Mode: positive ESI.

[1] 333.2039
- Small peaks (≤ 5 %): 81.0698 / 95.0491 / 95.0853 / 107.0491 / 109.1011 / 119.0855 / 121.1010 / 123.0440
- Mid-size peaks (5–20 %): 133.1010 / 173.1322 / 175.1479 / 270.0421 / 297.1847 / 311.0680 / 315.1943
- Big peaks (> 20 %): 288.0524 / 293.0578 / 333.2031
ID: Mass differences fit H2O to 315.1943. Small ions: 173.1322 C13H17+, 133.1010 C10H13+, 123.0440 C7H7O2+, 121.1010 C9H13+, 119.0855 C9H11+, 109.1011 C8H13+, 107.0491 C7H7O+, 95.0853 C7H11+, 95.0491 C6H7O+, 81.0698 C6H9+. No formula scored well. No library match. Retention 5.3 min.

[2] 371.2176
- Big peaks (> 20 %): 55.0545 [C4H7+] / 57.0701 [C4H9+] / 67.0543 [C5H7+] / 69.0699 [C5H9+] / 71.0855 [C5H11+] / 81.0699 [C6H9+] / 95.0855 [C7H11+] / 97.1011 [C7H13+] / 101.0597 [C5H9O2+] / 111.0439 [C6H7O2+] / 113.0959 [C7H13O+] / 123.0802 [C8H11O+] / 129.0545 [C6H9O3+] / 141.0657 / 147.0650 [C6H11O4+] / 165.1273 [C11H17O+] / 329.1627 / 371.2177 [precursor]
ID: Ion formula probably C21H32NaO4+. This scan alone may not settle the call. Retention 5.3 min.

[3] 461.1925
- Small peaks (≤ 5 %): 81.0698 [C6H9+] / 85.0647 [C5H9O+] / 95.0855 [C7H11+] / 101.0597 [C5H9O2+] / 113.0596 [C6H9O2+] / 121.1012 [C9H13+] / 145.1010 [C11H13+] / 269.1902 [C19H25O+] / 283.1697 [C19H23O2+] / 285.1844 [C19H25O2+] / 301.1797 [C19H25O3+] / 407.2560
- Mid-size peaks (5–20 %): 99.0440 [C5H7O2+] / 287.2002 [C19H27O2+] / 299.0884 [C15H16NaO5+] / 425.2664 / 443.2770
- Big peaks (> 20 %): 461.1926 [precursor]
ID: C26H30NaO6+; most likely C26H30O6 as [M+Na]+. No structure assigned. This ion alone may not settle the call. Retention 5.3 min.

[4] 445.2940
- Mid-size peaks (5–20 %): 67.0543 [C5H7+] / 97.0648 [C6H9O+] / 113.0595 [C6H9O2+] / 143.0854 [C11H11+] / 171.1166 [C13H15+] / 286.1880 / 369.2423 [C24H33O3+ (C3H8O2 lost)] / 391.2618 [C27H35O2+ (3 H2O lost)] / 428.2863
- Big peaks (> 20 %): 85.0647 [C5H9O+] / 105.0698 [C8H9+] / 188.1432 / 267.1740 [C19H23O+] / 285.1845 [C19H25O2+] / 303.1951 [C19H27O3+] / 409.2726 [C27H37O3+ (2 H2O lost)] / 427.2832 [C27H39O4+ (H2O lost)] / 445.2940 [precursor]
ID: C27H41O5+; most likely C27H40O5 as [M+H]+. No structure assigned. Retention 5.3 min.

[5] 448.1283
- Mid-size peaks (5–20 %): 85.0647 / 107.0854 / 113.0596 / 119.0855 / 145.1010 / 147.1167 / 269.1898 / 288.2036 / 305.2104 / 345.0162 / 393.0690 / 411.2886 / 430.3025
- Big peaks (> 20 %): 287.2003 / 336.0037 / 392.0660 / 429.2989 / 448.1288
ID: Mass differences fit C4H8 to 392.0660. Small ions: 147.1167 C11H15+, 145.1010 C11H13+, 119.0855 C9H11+, 113.0596 C6H9O2+, 107.0854 C8H11+, 85.0647 C5H9O+. No formula scored well. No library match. Retention 5.3 min.

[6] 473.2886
- Mid-size peaks (5–20 %): 95.0854 [C7H11+] / 107.0491 [C7H7O+] / 107.0855 [C8H11+] / 109.1010 [C8H13+] / 119.0854 [C9H11+] / 127.1115 [C8H15O+] / 191.0700 [C11H11O3+] / 275.0914 [C15H15O5+] / 319.0809
- Big peaks (> 20 %): 69.0699 [C5H9+] / 93.0698 [C7H9+] / 121.1010 [C9H13+] / 145.1010 [C11H13+] / 159.1166 [C12H15+] / 163.1115 [C11H15O+] / 203.1064 [C13H15O2+] / 209.0806 [C11H13O4+] / 251.0910 [C13H15O5+]
ID: Ion formula probably C28H41O6+. This scan alone may not settle the call. Retention 5.4 min.

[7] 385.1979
- Small peaks (≤ 5 %): 81.0698 / 95.0854 / 121.1009 / 246.1545 / 307.1662 / 353.1715 / 367.2625
- Mid-size peaks (5–20 %): 163.0363 [C7H8NaO3+]
- Big peaks (> 20 %): 245.1509 [C14H22NaO2+] / 385.1978 [precursor]
ID: C21H30NaO5+; most likely C21H30O5 as [M+Na]+. No structure assigned. Retention 5.4 min.
Structure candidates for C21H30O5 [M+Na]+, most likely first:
  Talarolutin A, CC1CC(=O)C2=C(O1)OC1(C)CCC3C(C)(C)C(O)CC(=O)C3(C)C1C2, p=0.06
  CC1CC(=O)C2=C(O1)OC1(C)CCC3(O)C(C)(C)CCC(=O)C3(C)C1C2, p=0.04
  something else, p=0.90

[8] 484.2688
- Small peaks (≤ 5 %): 81.0698 / 93.0699 [C7H9+] / 95.0854 / 107.0856 / 121.0650 [C8H9O+] / 145.1011 [C11H13+] / 277.1056
- Mid-size peaks (5–20 %): 69.0699 [C5H9+] / 107.0491 [C7H7O+] / 121.1011 [C9H13+] / 163.1115 [C11H15O+] / 173.0596 [C11H9O2+] / 174.0673 [C11H10O2+•] / 351.1947 [C23H27O3+] / 367.2262 [C24H31O3+] / 440.2141 / 484.2676 [precursor]
- Big peaks (> 20 %): 439.2107 [C26H31O6+ (C2H7N lost)]
ID: Ion formula probably C28H38NO6+. This scan alone may not settle the call. Retention 5.4 min.

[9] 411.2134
- Small peaks (≤ 5 %): 69.0699 [C5H9+] / 81.0699 [C6H9+] / 93.0697 [C7H9+] / 95.0856 [C7H11+] / 107.0854 [C8H11+] / 109.1011 [C8H13+] / 119.0856 [C9H11+] / 135.0805 [C9H11O+] / 182.1176 / 214.1073 / 251.1792 [C19H23+] / 269.1881 [C17H26NaO+] / 347.0063 / 365.0158 / 369.2044 [C23H29O4+ (H3NaO lost)] / 393.2768 / 394.2744
- Big peaks (> 20 %): 411.2114 [precursor]
ID: C23H32NaO5+; most likely C23H32O5 as [M+Na]+. No structure assigned. This scan alone may not settle the call. Retention 5.4 min.
Structure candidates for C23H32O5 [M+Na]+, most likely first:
  Tricycloalternarene b, CC(=O)OCC(C)=CCCC(C)C1=CCC2(C)OC3=C(CC12)C(=O)C(O)CC3, p=0.10
  something else, p=0.90

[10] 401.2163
- Small peaks (≤ 5 %): 69.0699 / 72.0888 / 81.0698 [C6H9+] / 95.0854 [C7H11+] / 100.0835 / 107.0853 / 109.1008 / 119.0854 / 121.1013 / 169.0493 [C8H9O4+] / 173.1326
- Mid-size peaks (5–20 %): 81.0334 [C5H5O+] / 103.0388 [C4H7O3+] / 109.0283 [C6H5O2+] / 285.1329 [C14H21O6+]
- Big peaks (> 20 %): 71.0855 [C5H11+] / 99.0803 [C6H11O+] / 127.0388 [C6H7O3+]
ID: C20H33O8+; most likely C20H32O8 as [M+H]+. No structure assigned. Retention 5.4 min.

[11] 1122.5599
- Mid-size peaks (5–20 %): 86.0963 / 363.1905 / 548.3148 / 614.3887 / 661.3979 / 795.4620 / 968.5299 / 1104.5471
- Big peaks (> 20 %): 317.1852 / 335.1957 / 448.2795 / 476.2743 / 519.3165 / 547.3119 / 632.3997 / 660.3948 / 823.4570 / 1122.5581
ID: Mass differences fit H2O to 1104.5471. Small ions: 86.0963 C5H12N+. No formula scored well. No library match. Retention 5.4 min.

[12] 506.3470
- Mid-size peaks (5–20 %): 95.0854 [C7H11+] / 121.1010 [C9H13+] / 125.0959 [C8H13O+] / 145.1010 [C11H13+] / 251.1791 [C19H23+] / 269.1896 [C19H25O+] / 288.2034 / 371.2572 [C24H35O3+] / 393.2779 [C27H37O2+] / 430.3024 / 487.3021
- Big peaks (> 20 %): 85.0647 [C5H9O+] / 113.0595 [C6H9O2+] / 287.2001 [C19H27O2+] / 317.2469 [C21H33O2+] / 411.2886 [C27H39O3+ (C2H9NO3 lost)] / 429.2991 [C27H41O4+ (C2H7NO2 lost)] / 447.3099 [C27H43O5+ (C2H5NO lost)]
ID: C29H48NO6+; most likely C29H44O6 as [M+NH4]+. No structure assigned. Retention 5.5 min.
Structure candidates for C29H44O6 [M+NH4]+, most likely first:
  CC(=O)OC1CC(C)COC12OC1CC3C4CC(=O)C5CC(O)CCC5(C)C4CCC3(C)C1C2C, p=0.16
  something else, p=0.84

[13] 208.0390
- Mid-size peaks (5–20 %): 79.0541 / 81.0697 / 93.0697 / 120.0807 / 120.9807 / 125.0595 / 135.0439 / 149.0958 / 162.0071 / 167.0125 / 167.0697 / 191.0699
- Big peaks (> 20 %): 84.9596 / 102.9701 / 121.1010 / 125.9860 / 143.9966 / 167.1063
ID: Likely calcium adduct ion: CaC7H10N3O2+. This scan alone may not settle the call. Retention 5.5 min.

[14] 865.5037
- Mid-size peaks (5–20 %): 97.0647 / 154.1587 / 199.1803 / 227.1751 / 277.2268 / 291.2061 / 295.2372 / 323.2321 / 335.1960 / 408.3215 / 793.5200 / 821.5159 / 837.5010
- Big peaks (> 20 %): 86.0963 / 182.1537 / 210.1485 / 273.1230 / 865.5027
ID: Mass differences fit CO2 to 821.5159. Small ions: 154.1587 C10H20N+, 97.0647 C6H9O+, 86.0963 C5H12N+. No formula scored well. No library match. Retention 5.5 min.

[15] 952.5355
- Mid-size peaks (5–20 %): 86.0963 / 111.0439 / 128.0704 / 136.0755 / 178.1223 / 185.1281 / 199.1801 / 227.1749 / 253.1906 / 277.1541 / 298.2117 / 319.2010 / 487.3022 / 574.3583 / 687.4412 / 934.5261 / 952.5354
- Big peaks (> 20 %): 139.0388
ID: Small ions: 139.0388 C7H7O3+, 136.0755 C8H10NO+, 128.0704 C6H10NO2+, 111.0439 C6H7O2+, 86.0963 C5H12N+. No formula scored well. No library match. Retention 5.5 min.

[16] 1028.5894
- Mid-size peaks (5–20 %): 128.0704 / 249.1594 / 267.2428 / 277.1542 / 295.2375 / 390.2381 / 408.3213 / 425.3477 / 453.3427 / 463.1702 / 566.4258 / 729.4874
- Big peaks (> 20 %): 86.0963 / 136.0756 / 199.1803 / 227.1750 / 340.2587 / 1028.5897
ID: Small ions: 136.0756 C8H10NO+, 128.0704 C6H10NO2+, 86.0963 C5H12N+. No formula scored well. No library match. Retention 5.5 min.

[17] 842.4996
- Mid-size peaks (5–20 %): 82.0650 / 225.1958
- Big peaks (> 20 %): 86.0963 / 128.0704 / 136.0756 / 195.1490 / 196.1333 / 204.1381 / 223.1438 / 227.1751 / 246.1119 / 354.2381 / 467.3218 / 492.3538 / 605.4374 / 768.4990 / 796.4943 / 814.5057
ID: Mass differences fit CO to 814.5057, CH2O2 to 796.4943, C2H2O3 to 768.4990. Small ions: 136.0756 C8H10NO+, 128.0704 C6H10NO2+, 86.0963 C5H12N+, 82.0650 C5H8N+. No formula scored well. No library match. Retention 5.5 min.

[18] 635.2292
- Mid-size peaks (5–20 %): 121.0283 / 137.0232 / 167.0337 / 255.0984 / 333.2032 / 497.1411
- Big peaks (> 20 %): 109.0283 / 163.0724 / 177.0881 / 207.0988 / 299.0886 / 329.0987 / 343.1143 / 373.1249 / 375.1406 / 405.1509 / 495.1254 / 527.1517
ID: Small ions: 109.0283 C6H5O2+. No formula scored well. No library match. Retention 5.5 min.

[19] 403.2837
- Big peaks (> 20 %): 81.0698 [C6H9+] / 93.0698 [C7H9+] / 95.0854 [C7H11+] / 107.0854 [C8H11+] / 109.1011 [C8H13+] / 119.0854 [C9H11+] / 121.1011 [C9H13+] / 133.1010 [C10H13+] / 135.1167 [C10H15+] / 145.1010 [C11H13+] / 147.1167 [C11H15+] / 149.1323 [C11H17+] / 159.1167 [C12H15+] / 161.1322 [C12H17+] / 173.1322 [C13H17+] / 367.2630 [C25H35O2+ (2 H2O lost)] / 385.2740 [C25H37O3+ (H2O lost)] / 403.2873 [precursor]
ID: [M+H]+ of C25H38O4; best candidate, uncertain: terpestacin, CC1=CCC2(C)C(=O)C(O)=C(C(C)CO)C2CC=C(C)C(O)CCC(C)=CCC1. Retention 5.6 min.
Structure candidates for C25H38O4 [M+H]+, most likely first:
  terpestacin, CC1=CCC2(C)C(=O)C(O)=C(C(C)CO)C2CC=C(C)C(O)CCC(C)=CCC1, p=0.51
  something else, p=0.49

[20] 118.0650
- Small peaks (≤ 5 %): 55.0181 / 55.0546 / 59.0732 / 60.0446 / 65.0388 [C5H5+ (C3H3N lost)] / 72.0443 / 76.0394 / 96.0524 / 100.0756 / 100.1119 / 115.0541
- Mid-size peaks (5–20 %): 53.0389 [C4H5+ (C4H3N lost)] / 58.0653 / 105.0445
- Big peaks (> 20 %): 72.0807 / 91.0541 [C7H7+ (HCN lost)] / 95.0490 / 118.0650 [precursor]
ID: Ion formula probably C8H8N+. Class: Benzene and substituted derivatives. Retention 5.6 min.

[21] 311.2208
- Big peaks (> 20 %): 57.0701 [C4H9+] / 67.0543 [C5H7+] / 69.0699 [C5H9+] / 81.0699 [C6H9+] / 91.0541 [C7H7+] / 93.0697 [C7H9+] / 95.0854 [C7H11+] / 99.0804 [C6H11O+] / 107.0855 [C8H11+] / 109.1012 [C8H13+] / 119.0854 [C9H11+] / 121.1010 [C9H13+] / 133.1010 [C10H13+] / 135.1167 [C10H15+] / 147.1164 [C11H15+] / 163.1113 [C11H15O+] / 275.2012 [C18H27O2+ (2 H2O lost)] / 293.2138
ID: The ion is C18H31O4+. Retention 5.6 min.

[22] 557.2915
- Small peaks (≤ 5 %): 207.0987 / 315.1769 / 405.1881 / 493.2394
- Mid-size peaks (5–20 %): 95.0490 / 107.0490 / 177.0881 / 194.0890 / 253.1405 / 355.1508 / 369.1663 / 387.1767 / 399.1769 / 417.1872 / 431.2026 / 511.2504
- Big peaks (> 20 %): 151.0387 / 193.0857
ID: Mass differences fit C2H6O to 511.2504. Small ions: 107.0490 C7H7O+, 95.0490 C6H7O+. No formula scored well. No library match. Retention 5.6 min.

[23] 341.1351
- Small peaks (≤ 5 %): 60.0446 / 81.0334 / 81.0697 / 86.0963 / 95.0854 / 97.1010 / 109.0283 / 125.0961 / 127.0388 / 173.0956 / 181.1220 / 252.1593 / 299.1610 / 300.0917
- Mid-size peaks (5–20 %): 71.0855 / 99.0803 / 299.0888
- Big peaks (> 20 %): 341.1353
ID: Mass differences fit C3H6 to 299.0888. Small ions: 127.0388 C6H7O3+, 125.0961 C8H13O+, 109.0283 C6H5O2+, 99.0803 C6H11O+, 97.1010 C7H13+, 95.0854 C7H11+, 86.0963 C5H12N+, 81.0697 C6H9+, 81.0334 C5H5O+, 71.0855 C5H11+, 60.0446 C2H6NO+. No formula scored well. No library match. Retention 5.6 min.

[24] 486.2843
- Small peaks (≤ 5 %): 69.0699 / 93.0699 / 109.1010 / 145.1011 / 203.1062 [C13H15O2+] / 205.0857 / 278.1100
- Mid-size peaks (5–20 %): 121.1010 [C9H13+] / 163.1114 [C11H15O+] / 187.0752 [C12H11O2+] / 215.0698 [C13H11O3+] / 233.0803 [C13H13O4+] / 249.1112 [C14H17O4+] / 259.0965 [C15H15O4+] / 442.2296 / 445.2940
- Big peaks (> 20 %): 277.1065 [C15H17O5+] / 441.2263 [C26H33O6+ (C2H7N lost)]
ID: C28H40NO6+; most likely C28H36O6 as [M+NH4]+. No structure assigned. Retention 5.6 min.

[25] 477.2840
- Small peaks (≤ 5 %): 107.0490 / 136.0838 / 191.1065 / 309.2056
- Mid-size peaks (5–20 %): 173.0959 [C12H13O+] / 210.1204
- Big peaks (> 20 %): 135.0803 [C9H11O+] / 209.1170 [C12H17O3+]
ID: [M+H]+ of C27H40O7, probably CCCCOCCOCC(O)COc1ccc(C(C)(C)c2ccc(OCC(O)CO)cc2)cc1. Class: Benzene and substituted derivatives. Retention 5.7 min.
Structure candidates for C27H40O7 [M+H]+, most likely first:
  CCCCOCCOCC(O)COc1ccc(C(C)(C)c2ccc(OCC(O)CO)cc2)cc1, p=0.74
  something else, p=0.26

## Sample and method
Organism: Alternaria
MS platform: Q Exactive
Extract: ethyl acetate
Time: 3 weeks
Method: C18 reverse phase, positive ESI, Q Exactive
Material: fungal culture extract
Project: Chemical and Genetic Fungal Diversity
MassIVE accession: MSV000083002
